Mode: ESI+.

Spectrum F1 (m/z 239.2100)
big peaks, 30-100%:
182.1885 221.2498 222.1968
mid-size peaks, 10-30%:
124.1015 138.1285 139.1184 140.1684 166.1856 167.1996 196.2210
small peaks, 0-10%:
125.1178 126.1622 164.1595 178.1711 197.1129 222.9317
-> Ion formula C14H27N2O+; adduct and structure open. A better scan would help confirm this. Some main peaks are unassigned, so the spectrum may be mixed. RT 75.1 min.

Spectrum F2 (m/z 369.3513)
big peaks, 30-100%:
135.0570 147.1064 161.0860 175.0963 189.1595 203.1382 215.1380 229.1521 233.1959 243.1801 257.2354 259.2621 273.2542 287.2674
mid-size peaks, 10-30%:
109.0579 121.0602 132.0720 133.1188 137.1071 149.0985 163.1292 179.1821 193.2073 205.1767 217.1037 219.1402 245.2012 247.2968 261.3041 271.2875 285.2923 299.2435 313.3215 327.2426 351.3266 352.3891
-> Ion formula C27H45+; adduct and structure open. A better scan would help confirm this. Some main peaks are unassigned, so the spectrum may be mixed. RT 75.1 min.

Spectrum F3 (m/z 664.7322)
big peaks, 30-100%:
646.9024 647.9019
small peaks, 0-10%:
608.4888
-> Likely inorganic or metal-containing ion. RT 75.3 min.

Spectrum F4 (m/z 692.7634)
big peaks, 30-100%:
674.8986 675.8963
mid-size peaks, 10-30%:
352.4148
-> Likely inorganic or metal-containing ion. A better scan would help confirm this. RT 75.3 min.

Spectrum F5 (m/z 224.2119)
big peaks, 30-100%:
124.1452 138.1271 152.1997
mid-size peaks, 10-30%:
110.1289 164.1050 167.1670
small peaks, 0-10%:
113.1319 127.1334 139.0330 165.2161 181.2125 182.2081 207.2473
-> Ion formula C13H26N3+; adduct and structure open. A better scan would help confirm this. Some main peaks are unassigned, so the spectrum may be mixed. RT 75.5 min.

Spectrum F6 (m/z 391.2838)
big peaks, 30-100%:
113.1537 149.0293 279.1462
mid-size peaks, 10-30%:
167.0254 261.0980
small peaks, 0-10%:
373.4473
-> Tentative composition C24H39O4+. A better scan would help confirm this. Some main peaks are unassigned, so the spectrum may be mixed. RT 75.7 min.

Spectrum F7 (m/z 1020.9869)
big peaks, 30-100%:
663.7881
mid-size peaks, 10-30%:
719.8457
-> Tentative composition C65H130NO6+. RT 75.7 min.

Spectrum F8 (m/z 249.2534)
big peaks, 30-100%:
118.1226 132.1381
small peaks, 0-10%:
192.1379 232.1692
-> Small ions: 132.1381 C7H18NO+, 118.1226 C6H16NO+. Formula: undetermined. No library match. RT 75.7 min.

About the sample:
Species: Homo sapiens
Mass spectrometer: LTQ Orbitrap Velos
Material: primary human airway epithelial cells
Time: 36 h
Treatment: mock infection
Method: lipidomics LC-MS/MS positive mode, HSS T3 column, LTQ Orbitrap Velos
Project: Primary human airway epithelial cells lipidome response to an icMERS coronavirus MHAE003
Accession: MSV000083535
